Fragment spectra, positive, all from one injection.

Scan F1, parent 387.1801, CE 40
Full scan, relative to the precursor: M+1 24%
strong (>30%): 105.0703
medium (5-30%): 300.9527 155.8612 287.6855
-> Tentative composition C22H27O6+. Elutes at 0.4 min.
Annotated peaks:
- 105.0703 C8H9+

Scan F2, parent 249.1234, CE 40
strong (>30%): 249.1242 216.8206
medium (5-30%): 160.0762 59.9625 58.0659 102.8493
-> The ion is C13H17N2O3+. This scan alone may not settle the call. The spectrum may be mixed. Elutes at 0.4 min.

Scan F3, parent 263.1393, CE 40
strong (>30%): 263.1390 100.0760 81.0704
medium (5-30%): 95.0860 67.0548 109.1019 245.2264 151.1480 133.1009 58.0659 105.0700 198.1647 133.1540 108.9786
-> Tentative composition C14H19N2O3+. The call may need more than this one scan. The spectrum may be mixed. Elutes at 0.4 min.
Possible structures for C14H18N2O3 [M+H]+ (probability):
- Prolylyphenylalanine, O=C(O)C(Cc1ccccc1)NC(=O)C1CCCN1, p=44%
- something else, p=56%
Annotated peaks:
- 263.1390 C14H19N2O3+ precursor
- 151.1480 C11H19+
- 133.1009 C10H13+
- 109.1019 C8H13+
- 105.0700 C8H9+
- 100.0760 C5H10NO+
- 95.0860 C7H11+
- 81.0704 C6H9+
- 67.0548 C5H7+
- 58.0659 C3H8N+

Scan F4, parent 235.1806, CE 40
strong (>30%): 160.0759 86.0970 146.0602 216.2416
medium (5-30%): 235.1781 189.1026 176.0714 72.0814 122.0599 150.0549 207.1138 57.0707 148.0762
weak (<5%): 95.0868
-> Tentative composition C14H23N2O+. The spectrum may be mixed. Elutes at 0.4 min.

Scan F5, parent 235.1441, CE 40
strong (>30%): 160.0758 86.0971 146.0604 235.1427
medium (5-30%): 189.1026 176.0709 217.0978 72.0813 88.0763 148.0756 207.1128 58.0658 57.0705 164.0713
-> Tentatively CC(O)CNCCc1c[nH]c2ccc(O)cc12 (C13H18N2O2, [M+H]+). The spectrum may be mixed. Elutes at 0.4 min.
Possible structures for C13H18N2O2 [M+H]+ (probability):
- CC(O)CNCCc1c[nH]c2ccc(O)cc12, p=53%
- CC(CO)NCCc1c[nH]c2ccc(O)cc12, p=4%
- something else, p=43%
Annotated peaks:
- 235.1427 C13H19N2O2+ precursor
- 207.1128 C11H15N2O2+ loss of C2H4
- 189.1026 C11H13N2O+ loss of C2H6O
- 176.0709 C10H10NO2+ loss of C3H9N
- 164.0713 C9H10NO2+ loss of C4H9N
- 160.0758 C10H10NO+ loss of C3H9NO
- 148.0756 C9H10NO+ loss of C4H9NO
- 146.0604 C9H8NO+ loss of C4H11NO
- 88.0763 C4H10NO+
- 86.0971 C5H12N+
- 72.0813 C4H10N+
- 58.0658 C3H8N+
- 57.0705 C4H9+

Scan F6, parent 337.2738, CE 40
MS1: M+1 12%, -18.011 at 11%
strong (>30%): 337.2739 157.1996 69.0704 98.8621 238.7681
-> The ion is C21H37O3+. This scan alone may not settle the call. Elutes at 0.4 min.

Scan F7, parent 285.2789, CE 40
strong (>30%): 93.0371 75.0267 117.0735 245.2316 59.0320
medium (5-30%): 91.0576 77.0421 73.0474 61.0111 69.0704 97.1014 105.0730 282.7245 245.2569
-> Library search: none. Formula: undetermined. Fragments with one fitting formula: 97.1014 C7H13+, 69.0704 C5H9+. The spectrum may be mixed. Elutes at 0.5 min.

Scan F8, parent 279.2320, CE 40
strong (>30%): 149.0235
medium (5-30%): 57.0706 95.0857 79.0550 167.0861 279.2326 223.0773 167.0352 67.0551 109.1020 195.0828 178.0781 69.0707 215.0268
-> Tentative composition C18H31O2+. This scan alone may not settle the call. Some main peaks are unassigned, so the spectrum may be mixed. The spectrum may be mixed. Elutes at 0.5 min.

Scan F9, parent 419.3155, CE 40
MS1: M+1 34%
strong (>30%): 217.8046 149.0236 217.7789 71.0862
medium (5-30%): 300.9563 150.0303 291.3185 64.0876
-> The ion is C26H43O4+. This scan alone may not settle the call. Some main peaks are unassigned, so the spectrum may be mixed. Elutes at 0.5 min.

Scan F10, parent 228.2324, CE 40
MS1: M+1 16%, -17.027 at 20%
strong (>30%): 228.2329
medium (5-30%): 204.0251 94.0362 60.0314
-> Tentative composition C14H30NO+. This scan alone may not settle the call. Elutes at 0.5 min.

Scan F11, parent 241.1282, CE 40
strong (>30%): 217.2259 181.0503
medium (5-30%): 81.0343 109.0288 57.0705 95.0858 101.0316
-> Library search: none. Formula: undetermined. Fragments with one fitting formula: 81.0343 C5H5O+, 57.0705 C4H9+. The spectrum may be mixed. Elutes at 0.5 min.

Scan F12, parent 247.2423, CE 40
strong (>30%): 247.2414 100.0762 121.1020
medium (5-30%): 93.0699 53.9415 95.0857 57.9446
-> Tentative composition C18H31+. This scan alone may not settle the call. The spectrum may be mixed. Elutes at 0.5 min.

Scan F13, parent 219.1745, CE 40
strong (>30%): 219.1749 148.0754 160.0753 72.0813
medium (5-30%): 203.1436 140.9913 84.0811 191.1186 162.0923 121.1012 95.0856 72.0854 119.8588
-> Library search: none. Formula: undetermined. Fragments with one fitting formula: 121.1012 C9H13+, 95.0856 C7H11+. The spectrum may be mixed. Elutes at 0.5 min.

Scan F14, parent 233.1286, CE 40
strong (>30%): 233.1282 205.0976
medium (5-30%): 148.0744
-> Tentative composition C13H17N2O2+. This scan alone may not settle the call. The spectrum may be mixed. Elutes at 0.5 min.
Annotated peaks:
- 233.1282 C13H17N2O2+ precursor
- 205.0976 C11H13N2O2+ loss of C2H4

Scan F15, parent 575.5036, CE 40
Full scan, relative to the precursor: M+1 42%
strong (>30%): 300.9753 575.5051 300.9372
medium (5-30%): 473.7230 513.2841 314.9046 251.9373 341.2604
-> Likely inorganic or metal-containing ion. Elutes at 0.5 min.

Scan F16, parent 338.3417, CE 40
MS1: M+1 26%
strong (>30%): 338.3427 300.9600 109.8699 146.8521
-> The ion is C22H44NO+. This scan alone may not settle the call. Elutes at 0.5 min.

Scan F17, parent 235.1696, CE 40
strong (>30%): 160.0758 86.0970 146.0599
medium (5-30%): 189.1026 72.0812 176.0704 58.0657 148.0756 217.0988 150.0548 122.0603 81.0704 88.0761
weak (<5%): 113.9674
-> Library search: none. Formula: undetermined. Fragments with one fitting formula: 86.0970 C5H12N+, 81.0704 C6H9+, 72.0812 C4H10N+, 58.0657 C3H8N+. Often a marker: 86.0970 (leucine or isoleucine immonium); isomers are possible. The spectrum may be mixed. Elutes at 0.5 min.

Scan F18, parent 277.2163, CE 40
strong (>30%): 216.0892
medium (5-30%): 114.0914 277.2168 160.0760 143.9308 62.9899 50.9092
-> Tentative composition C18H29O2+. This ion alone may not settle the call. Some main peaks are unassigned, so the spectrum may be mixed. The spectrum may be mixed. Elutes at 0.5 min.

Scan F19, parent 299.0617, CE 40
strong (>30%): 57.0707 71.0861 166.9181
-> Tentative composition C12H16N2O3PS+. The spectrum may be mixed. Elutes at 0.5 min.
Annotated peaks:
- 71.0861 C5H11+
- 57.0707 C4H9+

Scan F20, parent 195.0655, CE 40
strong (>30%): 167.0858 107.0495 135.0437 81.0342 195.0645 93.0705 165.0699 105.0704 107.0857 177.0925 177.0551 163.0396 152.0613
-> The ion is C10H11O4+. The spectrum may be mixed. Elutes at 0.5 min.
Possible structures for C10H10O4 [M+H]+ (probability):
- Methyl 2,5-dihydroxycinnamate, COC(=O)C=Cc1cc(O)ccc1O, p=11%
- Methyl caffeate, COC(=O)C=Cc1ccc(O)c(O)c1, p=4%
- something else, p=85%
Annotated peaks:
- 195.0645 C10H11O4+ precursor
- 177.0551 C10H9O3+ loss of H2O
- 163.0396 C9H7O3+ loss of CH4O
- 135.0437 C8H7O2+ loss of C2H4O2
- 107.0857 C8H11+ loss of C2O4
- 107.0495 C7H7O+ loss of C3H4O3
- 105.0704 C8H9+ loss of C2H2O4
- 93.0705 C7H9+
- 81.0342 C5H5O+

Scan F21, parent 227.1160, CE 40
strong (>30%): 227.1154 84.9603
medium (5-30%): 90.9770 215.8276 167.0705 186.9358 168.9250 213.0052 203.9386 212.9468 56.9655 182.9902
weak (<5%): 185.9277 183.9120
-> Likely inorganic or metal-containing ion. This scan alone may not settle the call. The spectrum may be mixed. Elutes at 0.5 min.

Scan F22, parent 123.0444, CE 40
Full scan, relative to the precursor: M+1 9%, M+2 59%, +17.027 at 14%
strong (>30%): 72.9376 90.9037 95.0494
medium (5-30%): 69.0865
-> The ion is C7H7O2+. May be an in-source fragment. Some main peaks are unassigned, so the spectrum may be mixed. Elutes at 0.6 min.

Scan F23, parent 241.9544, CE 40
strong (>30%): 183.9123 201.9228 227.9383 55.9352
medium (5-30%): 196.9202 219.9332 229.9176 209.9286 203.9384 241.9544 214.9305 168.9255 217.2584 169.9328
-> Likely inorganic or metal-containing ion. Elutes at 0.6 min.

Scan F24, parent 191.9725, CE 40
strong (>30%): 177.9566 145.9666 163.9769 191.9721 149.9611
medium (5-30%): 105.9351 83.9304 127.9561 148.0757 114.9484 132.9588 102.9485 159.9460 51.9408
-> Likely inorganic or metal-containing ion. The spectrum may be mixed. Elutes at 0.6 min.

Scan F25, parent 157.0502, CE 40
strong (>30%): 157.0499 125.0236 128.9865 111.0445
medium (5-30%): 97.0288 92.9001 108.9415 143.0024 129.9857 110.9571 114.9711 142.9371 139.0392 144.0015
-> The ion is C7H9O4+. The spectrum may be mixed. Elutes at 0.6 min.

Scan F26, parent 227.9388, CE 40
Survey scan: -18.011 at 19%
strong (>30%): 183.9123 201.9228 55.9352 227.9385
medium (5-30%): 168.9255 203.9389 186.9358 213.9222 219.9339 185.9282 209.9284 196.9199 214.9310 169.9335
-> Likely inorganic or metal-containing ion. Elutes at 0.6 min.

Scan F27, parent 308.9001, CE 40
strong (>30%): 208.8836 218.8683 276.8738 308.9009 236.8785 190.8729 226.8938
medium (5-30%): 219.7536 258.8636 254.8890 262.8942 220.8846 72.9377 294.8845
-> Likely inorganic or metal-containing ion. The spectrum may be mixed. Elutes at 0.6 min.

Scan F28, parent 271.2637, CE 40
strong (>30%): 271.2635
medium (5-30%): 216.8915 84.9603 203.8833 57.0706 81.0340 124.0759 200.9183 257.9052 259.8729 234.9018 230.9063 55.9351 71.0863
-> C17H35O2+; most likely C17H34O2 as [M+H]+. No structure assigned. The spectrum may be mixed. Elutes at 0.6 min.

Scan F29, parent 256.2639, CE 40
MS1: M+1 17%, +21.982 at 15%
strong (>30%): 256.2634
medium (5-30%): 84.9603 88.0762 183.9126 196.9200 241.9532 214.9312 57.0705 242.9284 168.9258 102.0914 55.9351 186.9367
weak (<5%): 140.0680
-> Tentative composition C16H34NO+. Elutes at 0.6 min.

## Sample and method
Species: Triticum aestivum
Acquired on: Thermo Q Exactive HF-X Orbitrap
Run details: method: positive polarity, C18; strain: Zhoumai 22; extract: 80% methanol; material: grain; sample source: wheat grains; cultivar: ZM22
Dataset: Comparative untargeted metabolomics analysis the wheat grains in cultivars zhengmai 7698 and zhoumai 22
